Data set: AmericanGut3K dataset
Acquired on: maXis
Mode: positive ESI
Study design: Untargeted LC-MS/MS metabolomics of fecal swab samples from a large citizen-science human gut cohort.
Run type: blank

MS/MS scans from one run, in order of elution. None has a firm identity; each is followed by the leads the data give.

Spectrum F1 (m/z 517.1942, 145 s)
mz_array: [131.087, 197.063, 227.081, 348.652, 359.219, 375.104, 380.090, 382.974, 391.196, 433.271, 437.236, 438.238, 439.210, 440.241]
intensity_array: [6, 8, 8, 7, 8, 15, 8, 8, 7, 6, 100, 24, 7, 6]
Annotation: Best ion formula, uncertain: C18H38NaO13S+. This ion alone may not settle the call.
Fragment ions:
- 197.063: C10H13O2S+
- 391.196: C16H32NaO9+
- 437.236: C18H38NaO10+ (SO3 lost)

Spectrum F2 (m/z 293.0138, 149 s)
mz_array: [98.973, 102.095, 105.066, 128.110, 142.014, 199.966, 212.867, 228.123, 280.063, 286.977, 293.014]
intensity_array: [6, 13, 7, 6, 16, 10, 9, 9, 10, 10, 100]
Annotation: The ion is C9H10N4NaO2S2+. This ion alone may not settle the call.

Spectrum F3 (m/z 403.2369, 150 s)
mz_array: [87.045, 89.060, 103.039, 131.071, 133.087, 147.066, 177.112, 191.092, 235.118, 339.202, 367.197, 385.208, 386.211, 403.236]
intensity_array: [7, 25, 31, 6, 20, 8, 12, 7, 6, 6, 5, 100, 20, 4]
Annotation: Likely magnesium adduct ion: MgC14H36N4O6Na+.

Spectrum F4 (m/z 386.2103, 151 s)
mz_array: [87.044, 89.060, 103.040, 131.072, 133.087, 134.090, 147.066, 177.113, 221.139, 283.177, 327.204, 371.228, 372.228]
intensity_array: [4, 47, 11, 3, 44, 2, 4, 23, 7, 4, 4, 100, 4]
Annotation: Likely magnesium adduct ion: MgC13H34N2O9+. This scan alone may not settle the call.

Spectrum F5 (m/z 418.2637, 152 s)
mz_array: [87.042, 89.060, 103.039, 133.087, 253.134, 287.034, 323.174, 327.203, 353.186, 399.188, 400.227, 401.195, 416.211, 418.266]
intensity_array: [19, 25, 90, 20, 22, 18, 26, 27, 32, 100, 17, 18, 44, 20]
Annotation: Fragments with one fitting formula: 103.039 C4H7O3+, 89.060 C4H9O2+. Formula: undetermined. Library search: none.

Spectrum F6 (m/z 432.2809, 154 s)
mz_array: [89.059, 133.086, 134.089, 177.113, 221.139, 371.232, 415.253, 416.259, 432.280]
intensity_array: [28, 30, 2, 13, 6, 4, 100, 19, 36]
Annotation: Likely Nonaethylene glycol, OCCOCCOCCOCCOCCOCCOCCOCCOCCO (C18H38O10, [M+NH4]+). Class: Organooxygen compounds.
Fragment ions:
- 89.059: C4H9O2+
- 221.139: C10H21O5+
- 415.253: C18H39O10+ (NH3 lost)
- 432.280: C18H42NO10+ (precursor)
Structure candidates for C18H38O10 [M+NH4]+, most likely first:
- Nonaethylene glycol, OCCOCCOCCOCCOCCOCCOCCOCCOCCO (87%)
- none of these (13%)

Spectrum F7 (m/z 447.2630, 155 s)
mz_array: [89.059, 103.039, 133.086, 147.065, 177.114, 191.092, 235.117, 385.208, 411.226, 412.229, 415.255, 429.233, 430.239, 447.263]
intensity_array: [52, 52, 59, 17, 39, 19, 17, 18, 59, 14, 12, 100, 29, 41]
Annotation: Fragments with one fitting formula: 103.039 C4H7O3+, 89.059 C4H9O2+. Formula: undetermined. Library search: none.

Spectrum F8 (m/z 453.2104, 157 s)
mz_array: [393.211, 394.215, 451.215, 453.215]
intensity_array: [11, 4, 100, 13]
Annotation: The ion is C18H38KO10+. This ion alone may not settle the call. Some main peaks are unassigned, so the spectrum may be mixed.

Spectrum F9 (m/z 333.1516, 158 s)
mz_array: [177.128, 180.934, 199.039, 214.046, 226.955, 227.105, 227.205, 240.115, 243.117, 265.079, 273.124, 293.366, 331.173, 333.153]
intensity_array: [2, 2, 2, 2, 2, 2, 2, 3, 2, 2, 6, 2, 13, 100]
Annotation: The ion is C13H26NaO8+. This ion alone may not settle the call.

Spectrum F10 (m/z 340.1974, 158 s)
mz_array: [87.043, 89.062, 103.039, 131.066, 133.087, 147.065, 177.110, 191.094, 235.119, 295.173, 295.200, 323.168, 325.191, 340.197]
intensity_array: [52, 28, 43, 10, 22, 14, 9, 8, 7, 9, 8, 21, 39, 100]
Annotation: Best ion formula, uncertain: C14H30NO8+.
Fragment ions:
- 87.043: C4H7O2+
- 103.039: C4H7O3+
- 147.065: C6H11O4+
- 191.094: C11H13NO2+•
- 235.119: C13H17NO3+•
- 295.173: C13H27O7+ (CH3NO lost)
- 323.168: C14H27O8+ (NH3 lost)
- 340.197: C14H30NO8+ (precursor)

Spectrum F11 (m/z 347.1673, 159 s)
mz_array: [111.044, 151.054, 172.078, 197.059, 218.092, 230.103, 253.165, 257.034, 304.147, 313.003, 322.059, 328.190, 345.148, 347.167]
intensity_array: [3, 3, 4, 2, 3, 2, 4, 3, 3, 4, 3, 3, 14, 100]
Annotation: Best ion formula, uncertain: C14H28NaO8+. This ion alone may not settle the call.

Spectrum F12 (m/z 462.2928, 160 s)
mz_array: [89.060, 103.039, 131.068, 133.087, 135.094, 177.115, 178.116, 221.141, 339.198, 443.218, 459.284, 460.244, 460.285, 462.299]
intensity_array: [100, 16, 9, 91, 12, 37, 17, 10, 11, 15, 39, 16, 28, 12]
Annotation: Best ion formula, uncertain: C19H44NO11+. This scan alone may not settle the call.

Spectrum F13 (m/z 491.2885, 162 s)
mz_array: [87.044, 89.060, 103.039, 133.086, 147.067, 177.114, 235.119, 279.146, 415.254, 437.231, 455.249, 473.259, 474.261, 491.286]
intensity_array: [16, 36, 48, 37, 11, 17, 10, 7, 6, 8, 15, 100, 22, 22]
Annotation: Best ion formula, uncertain: C28H44O5P+. This spectrum alone may not be enough to confirm it.

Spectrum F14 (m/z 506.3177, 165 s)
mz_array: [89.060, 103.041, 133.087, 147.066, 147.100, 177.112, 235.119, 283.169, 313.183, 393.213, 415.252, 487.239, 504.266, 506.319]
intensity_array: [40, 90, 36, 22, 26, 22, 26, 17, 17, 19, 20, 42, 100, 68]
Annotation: The ion is C21H48NO12+. This scan alone may not settle the call.

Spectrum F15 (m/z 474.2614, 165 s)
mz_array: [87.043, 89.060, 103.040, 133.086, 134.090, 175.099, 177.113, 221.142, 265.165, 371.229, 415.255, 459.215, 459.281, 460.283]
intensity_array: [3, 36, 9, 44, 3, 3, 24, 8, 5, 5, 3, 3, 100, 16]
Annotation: Fragments with one fitting formula: 89.060 C4H9O2+. Formula: undetermined. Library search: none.

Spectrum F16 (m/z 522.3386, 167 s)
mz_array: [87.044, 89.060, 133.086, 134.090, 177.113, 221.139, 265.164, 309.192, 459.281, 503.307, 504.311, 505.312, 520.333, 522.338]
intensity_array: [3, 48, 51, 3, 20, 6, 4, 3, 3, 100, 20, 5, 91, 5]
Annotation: Fragments with one fitting formula: 89.060 C4H9O2+. Formula: undetermined. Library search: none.

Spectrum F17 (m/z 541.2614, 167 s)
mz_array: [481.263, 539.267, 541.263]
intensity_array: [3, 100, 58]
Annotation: Best ion formula, uncertain: C22H46KO12+. This ion alone may not settle the call. Some main peaks are unassigned, so the spectrum may be mixed.

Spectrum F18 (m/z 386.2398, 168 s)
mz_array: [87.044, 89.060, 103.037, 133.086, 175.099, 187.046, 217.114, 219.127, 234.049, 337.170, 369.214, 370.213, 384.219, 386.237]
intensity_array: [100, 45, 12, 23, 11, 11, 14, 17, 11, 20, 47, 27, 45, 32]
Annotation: The ion is C16H36NO9+. This scan alone may not settle the call.

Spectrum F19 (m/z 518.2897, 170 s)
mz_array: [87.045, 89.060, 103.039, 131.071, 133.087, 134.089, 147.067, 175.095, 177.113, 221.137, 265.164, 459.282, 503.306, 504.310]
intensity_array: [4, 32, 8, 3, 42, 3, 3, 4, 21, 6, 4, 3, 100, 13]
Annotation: Fragments with one fitting formula: 103.039 C4H7O3+, 89.060 C4H9O2+. Formula: undetermined. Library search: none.

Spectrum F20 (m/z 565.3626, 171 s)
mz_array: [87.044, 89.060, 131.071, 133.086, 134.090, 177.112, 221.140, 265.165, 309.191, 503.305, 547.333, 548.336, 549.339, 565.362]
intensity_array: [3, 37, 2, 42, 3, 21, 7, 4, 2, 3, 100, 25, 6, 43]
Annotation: Fragments with one fitting formula: 89.060 C4H9O2+. Formula: undetermined. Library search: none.

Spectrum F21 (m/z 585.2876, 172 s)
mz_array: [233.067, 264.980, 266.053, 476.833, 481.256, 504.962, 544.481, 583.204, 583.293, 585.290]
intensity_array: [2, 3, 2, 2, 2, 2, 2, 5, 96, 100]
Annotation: Best ion formula, uncertain: C24H50KO13+. This scan alone may not settle the call.

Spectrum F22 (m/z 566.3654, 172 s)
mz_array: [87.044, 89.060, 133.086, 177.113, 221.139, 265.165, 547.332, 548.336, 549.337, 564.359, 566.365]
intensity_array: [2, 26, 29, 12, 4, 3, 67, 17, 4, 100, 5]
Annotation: Fragments with one fitting formula: 89.060 C4H9O2+. Formula: undetermined. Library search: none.

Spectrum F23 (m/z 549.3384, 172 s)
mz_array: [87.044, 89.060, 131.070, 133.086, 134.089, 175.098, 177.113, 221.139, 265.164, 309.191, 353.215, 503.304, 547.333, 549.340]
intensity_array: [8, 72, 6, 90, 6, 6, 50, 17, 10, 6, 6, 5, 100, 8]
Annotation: Fragments with one fitting formula: 131.070 C6H11O3+, 89.060 C4H9O2+, 87.044 C4H7O2+. Formula: undetermined. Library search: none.

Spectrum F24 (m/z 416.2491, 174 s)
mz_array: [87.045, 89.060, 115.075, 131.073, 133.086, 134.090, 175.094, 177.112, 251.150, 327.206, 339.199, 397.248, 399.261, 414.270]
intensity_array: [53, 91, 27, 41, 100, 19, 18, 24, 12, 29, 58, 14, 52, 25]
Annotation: Best ion formula, uncertain: C17H38NO10+. This ion alone may not settle the call.
Fragment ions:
- 89.060: C4H9O2+
- 115.075: C6H11O2+
- 251.150: C11H23O6+
- 339.199: C15H31O8+ (C2H7NO2 lost)

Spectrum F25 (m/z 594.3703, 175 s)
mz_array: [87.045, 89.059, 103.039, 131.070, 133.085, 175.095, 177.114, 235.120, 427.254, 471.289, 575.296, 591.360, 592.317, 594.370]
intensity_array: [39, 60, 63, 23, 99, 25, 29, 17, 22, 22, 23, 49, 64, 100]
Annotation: The ion is C25H56NO14+.

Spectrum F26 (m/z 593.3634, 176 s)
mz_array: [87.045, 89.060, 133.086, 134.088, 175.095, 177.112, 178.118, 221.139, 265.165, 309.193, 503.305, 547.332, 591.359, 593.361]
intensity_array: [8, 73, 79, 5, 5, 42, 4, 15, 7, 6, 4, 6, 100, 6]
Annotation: Fragments with one fitting formula: 89.060 C4H9O2+, 87.045 C4H7O2+. Formula: undetermined. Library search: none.

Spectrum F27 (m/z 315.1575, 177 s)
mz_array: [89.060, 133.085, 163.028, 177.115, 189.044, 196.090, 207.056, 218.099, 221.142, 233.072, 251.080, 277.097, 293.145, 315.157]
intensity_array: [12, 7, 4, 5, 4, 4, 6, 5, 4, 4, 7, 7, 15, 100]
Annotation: Best ion formula, uncertain: C19H23O4+. This scan alone may not settle the call.

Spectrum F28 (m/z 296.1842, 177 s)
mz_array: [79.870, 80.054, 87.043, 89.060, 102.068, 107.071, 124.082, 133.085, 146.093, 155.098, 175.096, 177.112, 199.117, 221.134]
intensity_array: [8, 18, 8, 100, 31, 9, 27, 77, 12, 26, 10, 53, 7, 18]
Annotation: Best ion formula, uncertain: C16H26NO4+. This scan alone may not settle the call.
Fragment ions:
- 107.071: C4H11O3+
- 175.096: C8H15O4+

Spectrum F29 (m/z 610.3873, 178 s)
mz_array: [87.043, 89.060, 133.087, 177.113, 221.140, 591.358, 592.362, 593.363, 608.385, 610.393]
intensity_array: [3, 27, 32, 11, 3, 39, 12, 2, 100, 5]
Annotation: Fragments with one fitting formula: 89.060 C4H9O2+. Formula: undetermined. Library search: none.
